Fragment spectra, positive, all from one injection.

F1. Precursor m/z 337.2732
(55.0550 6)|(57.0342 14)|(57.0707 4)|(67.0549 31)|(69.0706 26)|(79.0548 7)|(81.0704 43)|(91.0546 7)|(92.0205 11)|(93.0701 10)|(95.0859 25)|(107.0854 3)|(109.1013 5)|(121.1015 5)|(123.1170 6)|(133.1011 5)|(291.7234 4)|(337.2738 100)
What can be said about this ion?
Assigned ions: 95.0859 C7H11+, 93.0701 C7H9+, 81.0704 C6H9+, 69.0706 C5H9+, 67.0549 C5H7+, 57.0342 C3H5O+. Probably MG 18:2, C21H38O4, as [M+H-H2O]+. Estimated probability 0.88. Retention time: 13.9 min.

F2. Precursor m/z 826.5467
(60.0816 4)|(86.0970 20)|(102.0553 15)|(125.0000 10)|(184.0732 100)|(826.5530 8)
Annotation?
Fragments with one fitting formula: 102.0553 C4H8NO2+, 86.0970 C5H12N+. Formula: undetermined. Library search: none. Retention time: 13.9 min.

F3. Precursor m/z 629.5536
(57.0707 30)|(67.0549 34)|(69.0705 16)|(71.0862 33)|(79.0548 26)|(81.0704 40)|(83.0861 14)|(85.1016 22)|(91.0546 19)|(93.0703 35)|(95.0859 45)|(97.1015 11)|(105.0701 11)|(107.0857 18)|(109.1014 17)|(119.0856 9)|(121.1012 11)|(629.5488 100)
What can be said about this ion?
Fragments with one fitting formula: 95.0859 C7H11+, 93.0703 C7H9+, 91.0546 C7H7+, 85.1016 C6H13+, 81.0704 C6H9+, 79.0548 C6H7+, 71.0862 C5H11+, 67.0549 C5H7+. Often a marker: 91.0546 (benzyl or tropylium); isomers are possible. Formula candidates: C38H77O4S+ 0.09. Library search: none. Retention time: 14.2 min.

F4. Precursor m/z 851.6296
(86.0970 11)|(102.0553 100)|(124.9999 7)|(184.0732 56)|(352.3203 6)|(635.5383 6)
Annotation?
Ion formula probably C48H88N2O8P+. Another ion of the same compound would help confirm this. Estimated probability 0.79. Retention time: 14.3 min.

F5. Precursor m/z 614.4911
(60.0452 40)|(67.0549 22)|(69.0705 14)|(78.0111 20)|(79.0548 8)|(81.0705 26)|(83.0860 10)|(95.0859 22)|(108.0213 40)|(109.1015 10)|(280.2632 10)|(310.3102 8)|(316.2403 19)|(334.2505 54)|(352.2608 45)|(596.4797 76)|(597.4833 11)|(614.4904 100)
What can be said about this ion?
Fragments with one fitting formula: 109.1015 C8H13+, 95.0859 C7H11+, 83.0860 C6H11+, 81.0705 C6H9+, 79.0548 C6H7+, 69.0705 C5H9+, 67.0549 C5H7+. Formula: undetermined. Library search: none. Retention time: 14.6 min.

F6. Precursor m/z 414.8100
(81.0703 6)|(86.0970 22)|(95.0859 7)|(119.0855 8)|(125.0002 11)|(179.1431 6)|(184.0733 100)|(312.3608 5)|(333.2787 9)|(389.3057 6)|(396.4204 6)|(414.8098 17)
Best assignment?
Fragments with one fitting formula: 119.0855 C9H11+, 95.0859 C7H11+, 86.0970 C5H12N+, 81.0703 C6H9+. Formula: undetermined. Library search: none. Retention time: 14.7 min.

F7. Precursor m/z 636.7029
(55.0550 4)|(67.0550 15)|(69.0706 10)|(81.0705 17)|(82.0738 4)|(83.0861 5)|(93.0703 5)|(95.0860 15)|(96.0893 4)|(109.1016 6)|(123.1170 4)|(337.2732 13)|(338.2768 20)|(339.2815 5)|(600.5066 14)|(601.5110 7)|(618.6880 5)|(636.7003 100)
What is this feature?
Fragments with one fitting formula: 123.1170 C9H15+, 109.1016 C8H13+, 95.0860 C7H11+, 93.0703 C7H9+, 83.0861 C6H11+, 81.0705 C6H9+, 69.0706 C5H9+, 67.0550 C5H7+. Formula: undetermined. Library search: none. Retention time: 15.0 min.

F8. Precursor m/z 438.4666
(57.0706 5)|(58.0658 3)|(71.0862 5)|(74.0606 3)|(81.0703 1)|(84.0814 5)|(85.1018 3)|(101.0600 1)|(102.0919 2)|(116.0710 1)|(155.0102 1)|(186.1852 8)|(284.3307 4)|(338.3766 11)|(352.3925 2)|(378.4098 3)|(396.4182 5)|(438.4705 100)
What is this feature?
Fragment formulas: 186.1852 C11H24NO+, 71.0862 C5H11+, 57.0706 C4H9+. The ion is C29H60NO+. Estimated probability 0.96. Retention time: 15.6 min.

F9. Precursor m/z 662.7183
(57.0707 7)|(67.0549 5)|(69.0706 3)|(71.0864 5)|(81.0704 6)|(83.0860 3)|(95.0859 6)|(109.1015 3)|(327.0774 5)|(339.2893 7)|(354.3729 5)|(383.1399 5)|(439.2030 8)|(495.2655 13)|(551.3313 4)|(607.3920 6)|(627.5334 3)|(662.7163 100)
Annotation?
Fragments with one fitting formula: 109.1015 C8H13+, 95.0859 C7H11+, 83.0860 C6H11+, 81.0704 C6H9+, 69.0706 C5H9+, 67.0549 C5H7+. Formula: undetermined. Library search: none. Retention time: 15.7 min.

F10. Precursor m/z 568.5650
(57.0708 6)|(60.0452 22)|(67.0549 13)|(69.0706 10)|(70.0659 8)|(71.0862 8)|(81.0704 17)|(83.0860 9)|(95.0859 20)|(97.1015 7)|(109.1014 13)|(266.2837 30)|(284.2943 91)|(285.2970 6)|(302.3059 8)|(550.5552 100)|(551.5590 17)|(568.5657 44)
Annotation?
Neutral losses: H2O to 550.5552. Main product ions: 95.0859 C7H11+, 81.0704 C6H9+, 60.0452 C2H6NO+. Probably Cer 36:0;O2, C36H73NO3, as [M+H]+. Retention time: 15.7 min.

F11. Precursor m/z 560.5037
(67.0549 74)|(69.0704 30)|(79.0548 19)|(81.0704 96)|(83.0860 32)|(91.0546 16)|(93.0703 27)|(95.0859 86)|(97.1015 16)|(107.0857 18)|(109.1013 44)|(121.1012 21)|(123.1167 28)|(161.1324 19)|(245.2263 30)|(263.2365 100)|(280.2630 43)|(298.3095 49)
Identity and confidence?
Assigned ions: 95.0859 C7H11+, 81.0704 C6H9+. The ion is C36H66NO3+. Estimated probability 0.94. Retention time: 15.9 min.

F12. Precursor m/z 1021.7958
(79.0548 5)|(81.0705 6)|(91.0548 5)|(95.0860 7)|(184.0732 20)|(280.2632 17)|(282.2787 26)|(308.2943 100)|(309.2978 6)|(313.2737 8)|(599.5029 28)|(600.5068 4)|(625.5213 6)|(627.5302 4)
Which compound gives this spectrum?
Fragments with one fitting formula: 95.0860 C7H11+, 91.0548 C7H7+, 81.0705 C6H9+. Formula: undetermined. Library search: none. Retention time: 16.3 min.

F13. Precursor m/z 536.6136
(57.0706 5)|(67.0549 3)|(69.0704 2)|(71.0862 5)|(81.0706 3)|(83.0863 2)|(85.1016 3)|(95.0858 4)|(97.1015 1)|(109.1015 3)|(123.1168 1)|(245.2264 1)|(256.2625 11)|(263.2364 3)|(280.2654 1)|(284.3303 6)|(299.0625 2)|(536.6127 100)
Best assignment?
Ion formula probably C37H78N+. This scan alone may not settle the call. Retention time: 16.4 min.

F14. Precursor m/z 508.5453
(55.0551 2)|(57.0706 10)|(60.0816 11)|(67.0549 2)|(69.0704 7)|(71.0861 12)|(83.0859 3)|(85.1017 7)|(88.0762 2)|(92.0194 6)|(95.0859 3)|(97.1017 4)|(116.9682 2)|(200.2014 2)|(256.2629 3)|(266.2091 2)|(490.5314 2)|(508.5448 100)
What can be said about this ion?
Main product ions: 71.0861 C5H11+, 60.0816 C3H10N+. Ion formula probably C34H70NO+. Estimated probability 0.86. Retention time: 16.6 min.

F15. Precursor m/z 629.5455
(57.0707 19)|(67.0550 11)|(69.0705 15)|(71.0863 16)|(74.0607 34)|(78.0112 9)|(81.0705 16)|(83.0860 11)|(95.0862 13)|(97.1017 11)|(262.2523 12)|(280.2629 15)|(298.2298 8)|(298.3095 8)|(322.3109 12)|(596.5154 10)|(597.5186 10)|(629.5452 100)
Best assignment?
Fragments with one fitting formula: 97.1017 C7H13+, 95.0862 C7H11+, 83.0860 C6H11+, 81.0705 C6H9+, 74.0607 C3H8NO+, 71.0863 C5H11+, 69.0705 C5H9+. Formula: undetermined. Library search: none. Retention time: 17.0 min.

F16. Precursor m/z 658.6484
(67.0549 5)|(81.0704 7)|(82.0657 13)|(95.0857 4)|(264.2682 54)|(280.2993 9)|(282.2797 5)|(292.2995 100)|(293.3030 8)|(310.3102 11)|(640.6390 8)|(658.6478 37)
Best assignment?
Fragment formulas: 640.6390 C44H82NO+, 282.2797 C18H36NO+, 95.0857 C7H11+, 82.0657 C5H8N+, 81.0704 C6H9+, 67.0549 C5H7+. The ion is C44H84NO2+. Retention time: 17.1 min.

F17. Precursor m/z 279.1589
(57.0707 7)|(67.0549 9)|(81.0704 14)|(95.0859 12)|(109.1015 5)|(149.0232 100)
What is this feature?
Fragments: 149.0232 C8H5O3+, 81.0704 C6H9+. [M+H]+ of C16H22O4; a weak lead is Dibutyl phthalate, CCCCOC(=O)c1ccccc1C(=O)OCCCC or something close to it. Likely class: Benzene and substituted derivatives. Estimated probability 0.66. Retention time: 17.1 min.
Possible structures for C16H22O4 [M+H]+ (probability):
0.66 Dibutyl phthalate, CCCCOC(=O)c1ccccc1C(=O)OCCCC
0.08 Diisobutyl phthalate, CC(C)COC(=O)c1ccccc1C(=O)OCC(C)C
0.26 other

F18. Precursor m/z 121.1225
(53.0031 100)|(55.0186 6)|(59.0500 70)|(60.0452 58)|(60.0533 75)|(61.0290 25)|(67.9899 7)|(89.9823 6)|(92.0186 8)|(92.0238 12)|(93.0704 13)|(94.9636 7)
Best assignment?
Formula: undetermined. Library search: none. Retention time: 17.2 min.

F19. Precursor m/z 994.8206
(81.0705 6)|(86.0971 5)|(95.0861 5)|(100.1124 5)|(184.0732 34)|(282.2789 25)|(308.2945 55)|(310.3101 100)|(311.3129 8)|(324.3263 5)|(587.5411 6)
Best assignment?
Fragments with one fitting formula: 100.1124 C6H14N+, 86.0971 C5H12N+, 81.0705 C6H9+. Formula: undetermined. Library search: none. Retention time: 17.3 min.

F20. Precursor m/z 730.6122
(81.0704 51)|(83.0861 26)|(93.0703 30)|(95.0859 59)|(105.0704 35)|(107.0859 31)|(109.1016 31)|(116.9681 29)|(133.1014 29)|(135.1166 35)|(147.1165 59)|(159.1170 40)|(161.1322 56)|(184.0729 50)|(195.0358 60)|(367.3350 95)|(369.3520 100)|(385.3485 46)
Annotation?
Fragments with one fitting formula: 159.1170 C12H15+, 133.1014 C10H13+, 109.1016 C8H13+, 107.0859 C8H11+, 105.0704 C8H9+, 95.0859 C7H11+, 93.0703 C7H9+, 81.0704 C6H9+. Formula: undetermined. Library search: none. Retention time: 17.4 min.

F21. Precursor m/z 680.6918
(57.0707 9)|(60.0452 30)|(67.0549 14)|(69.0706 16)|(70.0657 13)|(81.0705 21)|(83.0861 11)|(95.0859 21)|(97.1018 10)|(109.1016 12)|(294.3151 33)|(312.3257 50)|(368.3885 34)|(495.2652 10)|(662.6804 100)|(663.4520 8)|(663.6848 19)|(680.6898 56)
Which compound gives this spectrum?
Fragment formulas: 95.0859 C7H11+, 81.0705 C6H9+, 69.0706 C5H9+, 60.0452 C2H6NO+. The ion is C44H90NO3+. Retention time: 17.7 min.

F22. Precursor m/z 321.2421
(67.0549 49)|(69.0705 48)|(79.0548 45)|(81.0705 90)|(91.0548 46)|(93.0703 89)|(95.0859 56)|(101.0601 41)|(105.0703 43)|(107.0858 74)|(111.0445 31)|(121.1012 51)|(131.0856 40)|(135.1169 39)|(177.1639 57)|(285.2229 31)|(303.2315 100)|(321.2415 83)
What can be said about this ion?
Neutral losses: H2O to 303.2315, 2 H2O to 285.2229. Fragment formulas: 177.1639 C13H21+, 121.1012 C9H13+, 107.0858 C8H11+, 95.0859 C7H11+, 93.0703 C7H9+, 81.0705 C6H9+. The ion is C20H33O3+. Estimated probability 1.00. Retention time: 17.7 min.

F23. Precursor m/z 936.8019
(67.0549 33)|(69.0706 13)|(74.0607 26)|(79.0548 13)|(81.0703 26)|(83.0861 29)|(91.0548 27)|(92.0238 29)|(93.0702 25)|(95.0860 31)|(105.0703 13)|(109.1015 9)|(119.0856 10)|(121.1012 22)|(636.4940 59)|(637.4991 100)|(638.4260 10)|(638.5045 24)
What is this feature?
Fragment formulas: 95.0860 C7H11+, 93.0702 C7H9+, 91.0548 C7H7+, 83.0861 C6H11+, 81.0703 C6H9+, 67.0549 C5H7+. Ion formula probably C60H106NO6+. Likely class: Glycerolipids. Estimated probability 0.74. Retention time: 17.9 min.

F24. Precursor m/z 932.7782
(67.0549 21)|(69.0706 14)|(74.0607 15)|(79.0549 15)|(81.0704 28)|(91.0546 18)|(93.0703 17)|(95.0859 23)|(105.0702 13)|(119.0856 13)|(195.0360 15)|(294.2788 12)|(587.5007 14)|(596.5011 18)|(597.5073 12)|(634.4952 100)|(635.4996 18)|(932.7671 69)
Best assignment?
Fragments with one fitting formula: 95.0859 C7H11+, 93.0703 C7H9+, 91.0546 C7H7+, 81.0704 C6H9+, 79.0549 C6H7+, 74.0607 C3H8NO+, 69.0706 C5H9+, 67.0549 C5H7+. Often a marker: 91.0546 (benzyl or tropylium); isomers are possible. Formula: undetermined. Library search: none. Retention time: 17.9 min.

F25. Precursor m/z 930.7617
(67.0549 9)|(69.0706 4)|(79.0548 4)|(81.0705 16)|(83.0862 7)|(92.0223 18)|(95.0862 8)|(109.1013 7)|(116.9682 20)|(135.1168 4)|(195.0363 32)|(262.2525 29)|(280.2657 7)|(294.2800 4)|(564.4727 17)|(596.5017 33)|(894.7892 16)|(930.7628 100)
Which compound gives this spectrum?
Neutral losses: HCl to 894.7892. Fragments with one fitting formula: 135.1168 C10H15+, 109.1013 C8H13+, 95.0862 C7H11+, 83.0862 C6H11+, 81.0705 C6H9+, 79.0548 C6H7+, 69.0706 C5H9+, 67.0549 C5H7+. Formula: undetermined. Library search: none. Retention time: 18.0 min.

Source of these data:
Organism: Homo sapiens
MS platform: Q-Exactive MS
Study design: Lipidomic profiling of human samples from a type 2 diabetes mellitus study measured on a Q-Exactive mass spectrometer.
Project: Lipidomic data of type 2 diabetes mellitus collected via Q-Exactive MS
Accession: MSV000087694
